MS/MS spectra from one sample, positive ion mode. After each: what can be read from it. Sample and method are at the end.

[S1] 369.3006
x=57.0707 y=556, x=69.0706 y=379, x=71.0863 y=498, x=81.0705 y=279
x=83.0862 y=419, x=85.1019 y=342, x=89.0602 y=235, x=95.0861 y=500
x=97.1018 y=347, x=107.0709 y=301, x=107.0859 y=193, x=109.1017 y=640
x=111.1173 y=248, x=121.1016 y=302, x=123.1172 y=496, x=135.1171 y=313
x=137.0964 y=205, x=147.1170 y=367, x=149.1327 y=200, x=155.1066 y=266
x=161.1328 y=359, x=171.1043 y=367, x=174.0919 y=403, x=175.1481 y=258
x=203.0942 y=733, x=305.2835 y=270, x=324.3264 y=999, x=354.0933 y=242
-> Tentative composition C22H41O4+. (p = 0.57). Retention time: 33.7 min.
Peak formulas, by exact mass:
- 57.0707: C4H9+
- 69.0706: C5H9+
- 71.0863: C5H11+
- 81.0705: C6H9+
- 83.0862: C6H11+
- 85.1019: C6H13+
- 95.0861: C7H11+
- 97.1018: C7H13+
- 107.0709: C4H11O3+
- 107.0859: C8H11+
- 109.1017: C8H13+
- 111.1173: C8H15+
- 121.1016: C9H13+
- 123.1172: C9H15+
- 135.1171: C10H15+
- 137.0964: C9H13O+
- 147.1170: C11H15+
- 149.1327: C11H17+
- 155.1066: C9H15O2+
- 161.1328: C12H17+
- 175.1481: C13H19+

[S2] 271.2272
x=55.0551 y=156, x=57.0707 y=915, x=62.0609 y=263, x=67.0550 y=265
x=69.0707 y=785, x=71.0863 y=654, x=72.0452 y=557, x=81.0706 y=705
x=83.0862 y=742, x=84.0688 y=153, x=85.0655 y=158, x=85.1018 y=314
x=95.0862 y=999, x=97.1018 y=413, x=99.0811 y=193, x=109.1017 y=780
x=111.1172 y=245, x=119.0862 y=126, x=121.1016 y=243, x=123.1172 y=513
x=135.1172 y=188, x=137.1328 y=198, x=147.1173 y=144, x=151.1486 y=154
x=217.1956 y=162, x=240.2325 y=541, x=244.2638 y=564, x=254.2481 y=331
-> Ion C16H31O3+, likely [M+H]+ of C16H30O3; structure open. Likely class: Fatty Acyls. (p = 0.89). Retention time: 33.6 min.
Peak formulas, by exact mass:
- 55.0551: C4H7+
- 57.0707: C4H9+
- 67.0550: C5H7+
- 69.0707: C5H9+
- 71.0863: C5H11+
- 81.0706: C6H9+
- 83.0862: C6H11+
- 85.0655: C5H9O+
- 85.1018: C6H13+
- 95.0862: C7H11+
- 97.1018: C7H13+
- 99.0811: C6H11O+
- 109.1017: C8H13+
- 111.1172: C8H15+
- 119.0862: C9H11+
- 121.1016: C9H13+
- 123.1172: C9H15+
- 135.1172: C10H15+
- 137.1328: C10H17+
- 147.1173: C11H15+
- 151.1486: C11H19+
- 217.1956: C16H25+
Possible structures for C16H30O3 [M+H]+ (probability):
- 10-keto palmitic acid, CCCCCCC(=O)CCCCCCCCC(=O)O: 30%
- something else: 70%

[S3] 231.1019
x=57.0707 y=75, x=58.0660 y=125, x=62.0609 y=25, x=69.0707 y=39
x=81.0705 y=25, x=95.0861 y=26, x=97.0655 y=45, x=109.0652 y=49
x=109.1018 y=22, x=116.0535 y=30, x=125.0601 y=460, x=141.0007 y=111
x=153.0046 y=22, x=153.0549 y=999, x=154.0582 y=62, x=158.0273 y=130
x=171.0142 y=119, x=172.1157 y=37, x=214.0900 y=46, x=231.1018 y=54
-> Ion C14H15O3+, likely [M+H]+ of C14H14O3; structure open. (p = 0.86). Retention time: 33.6 min.
Peak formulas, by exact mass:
- 57.0707: C4H9+
- 97.0655: C6H9O+
- 109.0652: C7H9O+
- 125.0601: C7H9O2+
- 153.0549: C8H9O3+
- 231.1018: precursor

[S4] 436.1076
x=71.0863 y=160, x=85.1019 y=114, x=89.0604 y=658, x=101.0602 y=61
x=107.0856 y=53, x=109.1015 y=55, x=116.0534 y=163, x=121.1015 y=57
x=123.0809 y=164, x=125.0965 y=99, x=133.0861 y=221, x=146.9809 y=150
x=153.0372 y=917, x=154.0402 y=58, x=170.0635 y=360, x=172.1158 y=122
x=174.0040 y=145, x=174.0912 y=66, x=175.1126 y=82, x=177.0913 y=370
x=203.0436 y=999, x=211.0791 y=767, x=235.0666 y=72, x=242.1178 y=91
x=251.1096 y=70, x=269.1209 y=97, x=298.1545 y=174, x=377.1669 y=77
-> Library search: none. Candidate ion formulas, none certain: C20H22NO8S+ 0.19. By mass alone: 125.0965 C8H13O+, 123.0809 C8H11O+, 121.1015 C9H13+, 109.1015 C8H13+, 107.0856 C8H11+, 101.0602 C5H9O2+, 89.0604 C4H9O2+, 85.1019 C6H13+, 71.0863 C5H11+. Often a marker: 89.0604 (polyethylene glycol unit); isomers are possible. Retention time: 33.7 min.

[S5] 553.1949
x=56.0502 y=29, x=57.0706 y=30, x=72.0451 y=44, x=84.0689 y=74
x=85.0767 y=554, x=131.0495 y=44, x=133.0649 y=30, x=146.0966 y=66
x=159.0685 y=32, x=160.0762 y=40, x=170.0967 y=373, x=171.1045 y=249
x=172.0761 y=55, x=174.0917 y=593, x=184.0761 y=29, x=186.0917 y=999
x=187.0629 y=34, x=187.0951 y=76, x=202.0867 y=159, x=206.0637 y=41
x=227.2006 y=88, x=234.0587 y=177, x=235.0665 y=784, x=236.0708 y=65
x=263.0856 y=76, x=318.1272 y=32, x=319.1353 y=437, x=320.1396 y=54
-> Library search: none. Formula: undetermined. By mass alone: 146.0966 C10H12N+, 85.0767 C4H9N2+. Retention time: 33.6 min.

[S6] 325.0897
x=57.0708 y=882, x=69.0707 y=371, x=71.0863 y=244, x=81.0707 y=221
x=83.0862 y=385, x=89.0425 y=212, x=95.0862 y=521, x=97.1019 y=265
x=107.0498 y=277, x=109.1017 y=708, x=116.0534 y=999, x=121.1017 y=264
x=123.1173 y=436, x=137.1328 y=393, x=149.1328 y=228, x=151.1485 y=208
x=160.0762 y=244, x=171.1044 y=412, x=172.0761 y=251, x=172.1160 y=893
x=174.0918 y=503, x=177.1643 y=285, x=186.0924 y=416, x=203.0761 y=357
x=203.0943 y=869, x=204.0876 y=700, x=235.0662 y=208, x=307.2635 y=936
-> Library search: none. Formula: undetermined. By mass alone: 123.1173 C9H15+, 121.1017 C9H13+, 109.1017 C8H13+, 107.0498 C7H7O+, 97.1019 C7H13+, 95.0862 C7H11+, 83.0862 C6H11+, 81.0707 C6H9+, 71.0863 C5H11+, 69.0707 C5H9+, 57.0708 C4H9+. Retention time: 33.6 min.

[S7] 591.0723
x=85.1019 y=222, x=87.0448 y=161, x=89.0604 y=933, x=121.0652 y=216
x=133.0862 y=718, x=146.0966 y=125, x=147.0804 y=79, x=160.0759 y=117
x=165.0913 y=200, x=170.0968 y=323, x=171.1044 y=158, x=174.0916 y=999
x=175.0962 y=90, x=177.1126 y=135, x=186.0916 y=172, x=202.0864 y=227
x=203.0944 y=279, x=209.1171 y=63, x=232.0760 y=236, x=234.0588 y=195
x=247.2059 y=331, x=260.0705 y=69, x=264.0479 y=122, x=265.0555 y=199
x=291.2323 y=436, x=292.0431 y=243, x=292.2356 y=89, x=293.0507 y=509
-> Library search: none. Formula: undetermined. By mass alone: 146.0966 C10H12N+, 121.0652 C8H9O+, 89.0604 C4H9O2+, 87.0448 C4H7O2+, 85.1019 C6H13+. Often a marker: 89.0604 (polyethylene glycol unit); isomers are possible. Retention time: 33.7 min.

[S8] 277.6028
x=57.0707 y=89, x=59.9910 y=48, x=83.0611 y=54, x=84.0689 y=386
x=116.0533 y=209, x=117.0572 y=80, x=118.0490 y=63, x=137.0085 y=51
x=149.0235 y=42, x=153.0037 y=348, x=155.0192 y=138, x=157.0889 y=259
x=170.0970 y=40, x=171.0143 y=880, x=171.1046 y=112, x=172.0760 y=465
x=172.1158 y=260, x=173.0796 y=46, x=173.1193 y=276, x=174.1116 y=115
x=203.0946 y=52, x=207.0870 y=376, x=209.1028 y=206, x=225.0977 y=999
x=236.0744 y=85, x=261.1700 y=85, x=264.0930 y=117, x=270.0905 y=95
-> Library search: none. Formula: undetermined. By mass alone: 57.0707 C4H9+. Retention time: 33.6 min.

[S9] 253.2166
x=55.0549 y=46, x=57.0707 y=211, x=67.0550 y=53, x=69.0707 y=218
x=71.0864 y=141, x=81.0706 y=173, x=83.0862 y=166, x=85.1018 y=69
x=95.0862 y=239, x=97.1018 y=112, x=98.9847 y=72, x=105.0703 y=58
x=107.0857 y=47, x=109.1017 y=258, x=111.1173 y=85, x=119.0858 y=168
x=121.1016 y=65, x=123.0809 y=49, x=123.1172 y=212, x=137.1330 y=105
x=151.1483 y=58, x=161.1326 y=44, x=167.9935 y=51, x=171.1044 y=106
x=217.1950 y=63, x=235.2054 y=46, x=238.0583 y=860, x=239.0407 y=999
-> Ion formula C16H29O2+; adduct and structure open. (p = 1.00). Retention time: 33.6 min.
Peak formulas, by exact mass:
- 55.0549: C4H7+
- 57.0707: C4H9+
- 67.0550: C5H7+
- 69.0707: C5H9+
- 71.0864: C5H11+
- 81.0706: C6H9+
- 83.0862: C6H11+
- 85.1018: C6H13+
- 95.0862: C7H11+
- 97.1018: C7H13+
- 105.0703: C8H9+
- 107.0857: C8H11+
- 109.1017: C8H13+
- 111.1173: C8H15+
- 119.0858: C9H11+
- 121.1016: C9H13+
- 123.0809: C8H11O+
- 123.1172: C9H15+
- 137.1330: C10H17+
- 151.1483: C11H19+

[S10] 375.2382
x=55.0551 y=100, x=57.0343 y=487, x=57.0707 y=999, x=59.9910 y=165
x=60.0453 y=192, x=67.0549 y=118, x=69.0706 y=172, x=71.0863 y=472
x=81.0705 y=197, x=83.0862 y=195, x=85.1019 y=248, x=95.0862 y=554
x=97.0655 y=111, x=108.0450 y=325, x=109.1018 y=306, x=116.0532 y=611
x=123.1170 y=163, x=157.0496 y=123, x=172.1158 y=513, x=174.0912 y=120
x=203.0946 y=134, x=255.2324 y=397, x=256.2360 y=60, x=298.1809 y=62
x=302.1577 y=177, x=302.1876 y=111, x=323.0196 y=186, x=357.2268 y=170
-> Tentative composition C19H35O7+. (p = 0.58). Retention time: 33.7 min.
Peak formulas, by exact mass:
- 55.0551: C4H7+
- 57.0343: C3H5O+
- 57.0707: C4H9+
- 67.0549: C5H7+
- 69.0706: C5H9+
- 71.0863: C5H11+
- 81.0705: C6H9+
- 83.0862: C6H11+
- 85.1019: C6H13+
- 95.0862: C7H11+
- 97.0655: C6H9O+
- 109.1018: C8H13+
- 123.1170: C9H15+
- 157.0496: C7H9O4+
- 255.2324: C16H31O2+

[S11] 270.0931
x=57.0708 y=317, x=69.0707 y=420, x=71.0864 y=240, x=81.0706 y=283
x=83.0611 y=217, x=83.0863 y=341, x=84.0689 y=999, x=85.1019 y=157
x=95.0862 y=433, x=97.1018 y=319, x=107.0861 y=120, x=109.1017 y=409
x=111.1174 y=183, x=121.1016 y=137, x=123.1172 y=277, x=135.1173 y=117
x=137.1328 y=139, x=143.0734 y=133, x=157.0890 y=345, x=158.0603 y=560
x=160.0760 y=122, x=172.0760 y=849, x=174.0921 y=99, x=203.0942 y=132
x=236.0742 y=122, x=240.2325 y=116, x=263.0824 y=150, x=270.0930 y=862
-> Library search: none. Formula: undetermined. By mass alone: 135.1173 C10H15+, 111.1174 C8H15+, 109.1017 C8H13+, 107.0861 C8H11+, 97.1018 C7H13+, 95.0862 C7H11+, 85.1019 C6H13+, 83.0863 C6H11+, 83.0611 C4H7N2+, 81.0706 C6H9+, 71.0864 C5H11+, 69.0707 C5H9+, 57.0708 C4H9+. Retention time: 33.7 min.

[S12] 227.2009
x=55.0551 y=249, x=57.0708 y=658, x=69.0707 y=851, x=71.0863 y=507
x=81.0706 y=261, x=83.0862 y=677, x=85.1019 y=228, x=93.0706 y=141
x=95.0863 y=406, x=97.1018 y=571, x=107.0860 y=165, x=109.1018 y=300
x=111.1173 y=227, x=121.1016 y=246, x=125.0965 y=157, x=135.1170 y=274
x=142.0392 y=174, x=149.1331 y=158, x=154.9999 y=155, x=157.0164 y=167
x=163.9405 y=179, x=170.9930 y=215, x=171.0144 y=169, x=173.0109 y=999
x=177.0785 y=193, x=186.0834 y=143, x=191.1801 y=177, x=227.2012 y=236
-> Ion formula C14H27O2+; adduct and structure open. Likely class: Fatty Acyls. (p = 1.00). Retention time: 33.7 min.
Peak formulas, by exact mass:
- 55.0551: C4H7+
- 57.0708: C4H9+
- 69.0707: C5H9+
- 71.0863: C5H11+
- 81.0706: C6H9+
- 83.0862: C6H11+
- 85.1019: C6H13+
- 93.0706: C7H9+
- 95.0863: C7H11+
- 97.1018: C7H13+
- 107.0860: C8H11+
- 109.1018: C8H13+
- 111.1173: C8H15+
- 121.1016: C9H13+
- 125.0965: C8H13O+
- 149.1331: C11H17+
- 191.1801: C14H23+
- 227.2012: precursor

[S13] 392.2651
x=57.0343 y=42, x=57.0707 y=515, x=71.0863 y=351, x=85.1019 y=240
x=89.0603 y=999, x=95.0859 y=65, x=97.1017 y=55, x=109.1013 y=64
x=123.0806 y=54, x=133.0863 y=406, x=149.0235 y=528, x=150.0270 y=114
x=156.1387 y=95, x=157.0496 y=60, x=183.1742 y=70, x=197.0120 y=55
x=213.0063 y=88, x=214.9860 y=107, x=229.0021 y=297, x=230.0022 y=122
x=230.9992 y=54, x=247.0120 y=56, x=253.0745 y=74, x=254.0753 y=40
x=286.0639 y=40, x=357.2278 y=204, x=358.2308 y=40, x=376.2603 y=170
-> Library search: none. Formula: undetermined. By mass alone: 109.1013 C8H13+, 97.1017 C7H13+, 95.0859 C7H11+, 89.0603 C4H9O2+, 85.1019 C6H13+, 71.0863 C5H11+, 57.0707 C4H9+. Often a marker: 89.0603 (polyethylene glycol unit); isomers are possible. Retention time: 33.7 min.

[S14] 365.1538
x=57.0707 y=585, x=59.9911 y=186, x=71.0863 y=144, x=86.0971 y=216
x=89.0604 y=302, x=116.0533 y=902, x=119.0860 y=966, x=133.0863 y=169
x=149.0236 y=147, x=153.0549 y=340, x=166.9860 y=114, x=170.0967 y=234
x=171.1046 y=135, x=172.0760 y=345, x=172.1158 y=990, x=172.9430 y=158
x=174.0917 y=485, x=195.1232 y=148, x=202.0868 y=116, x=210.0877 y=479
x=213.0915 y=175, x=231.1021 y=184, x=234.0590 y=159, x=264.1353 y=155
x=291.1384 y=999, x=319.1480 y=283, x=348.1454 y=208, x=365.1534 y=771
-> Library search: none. Candidate ion formulas, none certain: C18H25N2O4S+ 0.81. If right, neutral C18H24N2O4S, [M+H]+. Assuming C18H25N2O4S+: fragment formulas: 319.1480 C17H23N2O2S+, 234.0590 C12H12NO2S+, 231.1021 C14H15O3+, 202.0868 C12H12NO2+, 172.1158 C9H18NS+, 172.0760 C11H10NO+, 153.0549 C8H9O3+, 149.0236 C8H5O3+, 119.0860 C9H11+, 116.0533 C5H10NS+, 86.0971 C5H12N+, 71.0863 C5H11+, 59.9911 CH2NS+, 57.0707 C4H9+. Retention time: 33.7 min.

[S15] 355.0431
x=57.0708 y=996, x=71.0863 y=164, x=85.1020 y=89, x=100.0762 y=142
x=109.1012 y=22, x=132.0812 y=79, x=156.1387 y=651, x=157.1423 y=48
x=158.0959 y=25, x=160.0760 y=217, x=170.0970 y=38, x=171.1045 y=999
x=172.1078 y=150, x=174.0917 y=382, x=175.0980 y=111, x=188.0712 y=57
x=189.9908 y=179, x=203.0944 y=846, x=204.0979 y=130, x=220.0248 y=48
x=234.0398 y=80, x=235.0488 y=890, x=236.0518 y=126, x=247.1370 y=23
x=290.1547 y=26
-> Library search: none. Candidate ion formulas, none certain: C14H15N2O5S2+ 0.16. By mass alone: 132.0812 C9H10N+, 100.0762 C5H10NO+, 85.1020 C6H13+, 71.0863 C5H11+, 57.0708 C4H9+. Retention time: 33.7 min.

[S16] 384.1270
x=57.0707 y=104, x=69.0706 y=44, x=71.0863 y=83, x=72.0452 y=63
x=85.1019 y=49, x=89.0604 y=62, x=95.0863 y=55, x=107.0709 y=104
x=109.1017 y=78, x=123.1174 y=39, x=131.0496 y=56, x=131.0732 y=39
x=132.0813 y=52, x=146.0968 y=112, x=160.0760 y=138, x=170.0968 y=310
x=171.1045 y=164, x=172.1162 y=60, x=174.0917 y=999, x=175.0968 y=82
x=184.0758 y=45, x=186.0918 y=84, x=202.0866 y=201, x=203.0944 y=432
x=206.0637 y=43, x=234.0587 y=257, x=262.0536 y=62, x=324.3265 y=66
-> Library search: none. Candidate ion formulas, none certain: C21H22NO4S+ 0.87. If right, neutral C21H21NO4S, [M+H]+. Assuming C21H22NO4S+: fragments: 262.0536 C13H12NO3S+, 234.0587 C12H12NO2S+, 206.0637 C11H12NOS+, 202.0866 C12H12NO2+, 186.0918 C12H12NO+, 184.0758 C12H10NO+, 160.0760 C10H10NO+, 146.0968 C10H12N+, 132.0813 C9H10N+, 131.0496 C9H7O+, 109.1017 C8H13+, 107.0709 C4H11O3+, 95.0863 C7H11+, 85.1019 C6H13+, 72.0452 C3H6NO+, 71.0863 C5H11+, 69.0706 C5H9+, 57.0707 C4H9+. Retention time: 33.7 min.

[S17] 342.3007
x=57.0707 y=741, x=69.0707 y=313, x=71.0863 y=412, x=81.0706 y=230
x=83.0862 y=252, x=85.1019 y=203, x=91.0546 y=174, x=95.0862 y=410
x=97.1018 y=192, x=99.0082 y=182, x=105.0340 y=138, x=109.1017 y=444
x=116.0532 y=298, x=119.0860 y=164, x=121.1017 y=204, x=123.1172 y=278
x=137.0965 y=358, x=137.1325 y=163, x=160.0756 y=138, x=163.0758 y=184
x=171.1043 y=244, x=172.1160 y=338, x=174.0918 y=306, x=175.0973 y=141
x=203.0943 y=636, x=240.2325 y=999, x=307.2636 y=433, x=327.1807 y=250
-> Tentative composition C20H40NO3+. (p = 0.89). Retention time: 33.7 min.
Peak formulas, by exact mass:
- 57.0707: C4H9+
- 69.0707: C5H9+
- 71.0863: C5H11+
- 81.0706: C6H9+
- 83.0862: C6H11+
- 85.1019: C6H13+
- 91.0546: C7H7+
- 95.0862: C7H11+
- 97.1018: C7H13+
- 99.0082: C4H3O3+
- 105.0340: C7H5O+
- 109.1017: C8H13+
- 119.0860: C9H11+
- 121.1017: C9H13+
- 123.1172: C9H15+
- 137.0965: C9H13O+
- 137.1325: C10H17+
- 240.2325: C15H30NO+
- 307.2636: C20H35O2+

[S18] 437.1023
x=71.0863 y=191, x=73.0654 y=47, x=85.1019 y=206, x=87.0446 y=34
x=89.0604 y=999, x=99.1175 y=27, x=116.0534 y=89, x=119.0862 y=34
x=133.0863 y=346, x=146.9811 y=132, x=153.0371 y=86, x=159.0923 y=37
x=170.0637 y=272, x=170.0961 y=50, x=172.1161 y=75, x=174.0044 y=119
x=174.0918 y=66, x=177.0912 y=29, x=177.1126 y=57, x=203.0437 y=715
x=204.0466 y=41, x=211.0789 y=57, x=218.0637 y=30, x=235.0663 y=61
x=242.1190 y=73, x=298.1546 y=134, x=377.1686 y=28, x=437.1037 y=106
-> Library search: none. Candidate ion formulas, none certain: C19H21N2O8S+ 0.65. If right, neutral C19H20N2O8S, [M+H]+. Assuming C19H21N2O8S+: fragment formulas: 242.1190 C15H16NO2+, 211.0789 C11H15O2S+, 174.0044 C5H4NO6+, 170.0637 C8H12NOS+, 153.0371 C8H9OS+, 133.0863 C6H13O3+, 116.0534 C5H10NS+, 89.0604 C4H9O2+, 85.1019 C6H13+, 73.0654 C4H9O+, 71.0863 C5H11+. Retention time: 33.6 min.

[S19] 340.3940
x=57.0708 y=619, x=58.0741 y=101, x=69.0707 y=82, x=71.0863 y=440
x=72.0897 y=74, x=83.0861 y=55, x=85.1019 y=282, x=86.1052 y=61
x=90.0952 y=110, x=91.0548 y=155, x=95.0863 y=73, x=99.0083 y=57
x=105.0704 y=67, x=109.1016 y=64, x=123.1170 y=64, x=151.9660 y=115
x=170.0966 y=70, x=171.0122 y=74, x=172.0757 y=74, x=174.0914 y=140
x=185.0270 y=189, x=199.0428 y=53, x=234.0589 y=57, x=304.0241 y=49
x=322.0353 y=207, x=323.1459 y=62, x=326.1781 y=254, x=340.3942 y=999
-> Tentative composition C23H50N+. Retention time: 33.6 min.

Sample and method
Source given for the study: environmental samples
Material: fracking fluid
Method: amino acid targeted analysis
Data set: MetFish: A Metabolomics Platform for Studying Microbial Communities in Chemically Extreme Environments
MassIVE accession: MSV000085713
